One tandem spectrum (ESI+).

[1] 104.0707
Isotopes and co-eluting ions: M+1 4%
44.0495(100) [C2H6N+ (C2H4O2 lost)]
58.0652(2)
69.0335(1)
86.0600(7) [C4H8NO+ (H2O lost)]
87.0441(17) [C4H7O2+ (NH3 lost)]
104.0706(48) [C4H10NO2+ precursor]
Result: Tentatively 3-Aminobutanoic acid, CC(N)CC(=O)O (C4H9NO2, [M+H]+). Confidence 0.63. Retention 0.7 min. CE 30.
Possible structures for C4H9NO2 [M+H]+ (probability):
3-Aminobutanoic acid, CC(N)CC(=O)O: 0.63
not listed: 0.37

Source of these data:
Source: Lacticaseibacillus casei
Mass spectrometer: Thermo Orbitrap Exploris 120
Sample: treatment: hydrogen peroxide oxidative stress; genotype: wild type; material: bacterial cells; time: 2 hours; method: positive ion mode, reversed phase; dose: 1.5 mM; medium: MRS
Project: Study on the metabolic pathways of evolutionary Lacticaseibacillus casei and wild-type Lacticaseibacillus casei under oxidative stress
